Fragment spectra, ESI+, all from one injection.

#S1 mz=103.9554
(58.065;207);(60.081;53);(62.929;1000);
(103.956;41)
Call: Not annotated. Retention 128 s.

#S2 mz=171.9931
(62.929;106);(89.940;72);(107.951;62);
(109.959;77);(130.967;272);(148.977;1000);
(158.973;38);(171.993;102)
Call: Likely inorganic or metal-containing ion. Retention 129 s.

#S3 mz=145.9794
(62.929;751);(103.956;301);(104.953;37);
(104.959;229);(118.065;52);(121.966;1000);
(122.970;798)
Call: Likely inorganic or metal-containing ion. Retention 132 s.

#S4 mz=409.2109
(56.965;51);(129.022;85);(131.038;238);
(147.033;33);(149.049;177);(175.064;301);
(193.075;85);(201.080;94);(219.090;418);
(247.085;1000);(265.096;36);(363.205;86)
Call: Likely metal adduct ion. Retention 136 s.

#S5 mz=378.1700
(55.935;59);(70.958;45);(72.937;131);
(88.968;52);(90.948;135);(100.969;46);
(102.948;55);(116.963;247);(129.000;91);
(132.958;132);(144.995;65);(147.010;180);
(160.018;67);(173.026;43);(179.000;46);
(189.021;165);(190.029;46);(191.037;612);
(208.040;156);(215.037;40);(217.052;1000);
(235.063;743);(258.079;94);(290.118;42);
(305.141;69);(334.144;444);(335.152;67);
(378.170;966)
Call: Likely iron adduct ion: FeC16H34O6+. Retention 137 s.

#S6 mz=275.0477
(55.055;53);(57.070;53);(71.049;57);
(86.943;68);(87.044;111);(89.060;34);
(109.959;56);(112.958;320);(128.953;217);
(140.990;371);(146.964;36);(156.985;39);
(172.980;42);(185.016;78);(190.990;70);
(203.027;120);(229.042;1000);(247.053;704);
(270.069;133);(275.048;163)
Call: Mass differences fit CO to 247.053, CH2O2 to 229.042. Small ions: 71.049 C4H7O+, 57.070 C4H9+, 55.055 C4H7+. Retention 137 s.

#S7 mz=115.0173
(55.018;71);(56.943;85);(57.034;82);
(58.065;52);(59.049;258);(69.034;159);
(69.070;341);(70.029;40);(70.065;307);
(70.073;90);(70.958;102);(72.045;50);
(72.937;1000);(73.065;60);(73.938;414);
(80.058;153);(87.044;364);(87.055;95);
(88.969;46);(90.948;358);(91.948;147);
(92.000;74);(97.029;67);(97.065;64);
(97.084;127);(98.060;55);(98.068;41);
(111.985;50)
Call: No annotation. Retention 131 s.

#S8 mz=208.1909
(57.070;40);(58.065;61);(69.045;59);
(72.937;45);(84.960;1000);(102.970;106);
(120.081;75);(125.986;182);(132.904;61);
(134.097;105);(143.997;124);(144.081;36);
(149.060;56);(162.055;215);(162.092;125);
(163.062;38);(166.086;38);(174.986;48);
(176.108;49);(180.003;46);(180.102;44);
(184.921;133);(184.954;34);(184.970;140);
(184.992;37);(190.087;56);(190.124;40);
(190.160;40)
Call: Tentative composition C10H26NO3+. This spectrum alone may not be enough to confirm it. Some main peaks are unassigned, so the spectrum may be mixed. Retention 133 s.

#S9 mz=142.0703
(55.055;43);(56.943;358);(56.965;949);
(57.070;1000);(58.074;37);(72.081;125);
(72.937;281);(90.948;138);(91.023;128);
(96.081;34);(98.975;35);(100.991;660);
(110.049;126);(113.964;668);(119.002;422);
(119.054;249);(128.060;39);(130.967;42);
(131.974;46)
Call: Small ions: 72.081 C4H10N+, 57.070 C4H9+. Retention 139 s.

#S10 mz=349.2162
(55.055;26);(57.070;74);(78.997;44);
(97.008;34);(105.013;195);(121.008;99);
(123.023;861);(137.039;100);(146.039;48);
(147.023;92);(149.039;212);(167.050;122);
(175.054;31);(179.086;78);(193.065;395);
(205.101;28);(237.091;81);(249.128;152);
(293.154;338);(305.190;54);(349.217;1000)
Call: Mass differences fit C4H8 to 293.154. Candidate ion formulas, none certain: C24H29O2+ (78% of fragment height). Assuming C24H29O2+: fragments: 305.190 C22H25O+, 293.154 C20H21O2+, 249.128 C18H17O+, 237.091 C16H13O2+, 193.065 C14H9O+, 179.086 C14H11+, 167.050 C12H7O+, 57.070 C4H9+. Retention 137 s.

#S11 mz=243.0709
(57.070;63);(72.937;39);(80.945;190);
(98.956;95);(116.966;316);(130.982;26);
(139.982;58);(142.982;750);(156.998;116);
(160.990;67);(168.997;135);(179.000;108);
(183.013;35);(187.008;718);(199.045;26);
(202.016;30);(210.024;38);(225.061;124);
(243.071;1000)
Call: Mass differences fit H2O to 225.061, C4H8 to 187.008. Small ions: 57.070 C4H9+. Retention 135 s.

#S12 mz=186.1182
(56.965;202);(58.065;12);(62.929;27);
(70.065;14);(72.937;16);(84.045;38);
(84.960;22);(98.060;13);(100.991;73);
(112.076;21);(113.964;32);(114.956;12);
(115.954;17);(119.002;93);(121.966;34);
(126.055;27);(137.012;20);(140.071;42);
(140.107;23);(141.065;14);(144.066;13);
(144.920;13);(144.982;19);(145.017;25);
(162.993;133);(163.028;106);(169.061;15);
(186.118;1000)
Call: No confident match or formula. Retention 133 s.

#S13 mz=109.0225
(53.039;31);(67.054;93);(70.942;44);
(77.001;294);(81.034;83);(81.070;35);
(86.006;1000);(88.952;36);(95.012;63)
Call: Unknown. Retention 130 s.

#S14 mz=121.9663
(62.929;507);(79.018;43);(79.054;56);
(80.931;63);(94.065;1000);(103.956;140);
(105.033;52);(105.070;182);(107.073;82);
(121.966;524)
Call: Mass differences fit H2O to 103.956. Retention 129 s.

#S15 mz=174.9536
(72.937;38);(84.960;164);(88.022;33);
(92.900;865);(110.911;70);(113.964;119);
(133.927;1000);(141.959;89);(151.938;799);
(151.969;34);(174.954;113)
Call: Likely inorganic or metal-containing ion. Retention 132 s.

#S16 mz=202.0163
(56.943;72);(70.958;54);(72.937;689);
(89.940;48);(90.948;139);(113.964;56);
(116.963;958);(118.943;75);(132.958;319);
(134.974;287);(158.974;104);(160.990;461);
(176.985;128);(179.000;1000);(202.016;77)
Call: Likely inorganic or metal-containing ion. Retention 134 s.

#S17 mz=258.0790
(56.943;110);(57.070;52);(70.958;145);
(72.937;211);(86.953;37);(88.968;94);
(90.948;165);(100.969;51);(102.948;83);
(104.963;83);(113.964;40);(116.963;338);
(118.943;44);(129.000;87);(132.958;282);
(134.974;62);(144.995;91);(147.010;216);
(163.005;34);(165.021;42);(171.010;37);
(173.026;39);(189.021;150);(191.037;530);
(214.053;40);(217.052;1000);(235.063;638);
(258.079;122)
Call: Likely iron adduct ion: FeC10H20NO3+. Retention 135 s.

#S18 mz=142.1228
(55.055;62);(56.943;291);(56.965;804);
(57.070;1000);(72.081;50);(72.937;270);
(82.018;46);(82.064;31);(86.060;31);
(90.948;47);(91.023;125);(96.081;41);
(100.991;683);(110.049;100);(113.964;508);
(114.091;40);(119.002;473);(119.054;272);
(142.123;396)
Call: Composition C8H16NO+; not identified further. Some main peaks are unassigned, so the spectrum may be mixed. Retention 138 s.

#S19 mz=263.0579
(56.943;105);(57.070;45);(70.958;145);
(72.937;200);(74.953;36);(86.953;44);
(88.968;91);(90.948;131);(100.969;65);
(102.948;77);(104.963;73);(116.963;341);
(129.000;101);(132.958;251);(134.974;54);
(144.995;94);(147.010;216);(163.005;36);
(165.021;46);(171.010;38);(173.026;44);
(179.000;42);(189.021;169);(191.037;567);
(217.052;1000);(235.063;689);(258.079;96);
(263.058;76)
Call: Likely iron adduct ion: FeC9H19O5+. Retention 133 s.

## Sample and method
Acquired on: Q Exactive
Study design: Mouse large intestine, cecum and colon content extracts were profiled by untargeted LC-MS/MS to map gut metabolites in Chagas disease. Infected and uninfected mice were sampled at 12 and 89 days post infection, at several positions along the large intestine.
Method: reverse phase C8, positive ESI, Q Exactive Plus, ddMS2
Run type: blank
Project: Mice GIMap Large-Intestine Positive
Accession: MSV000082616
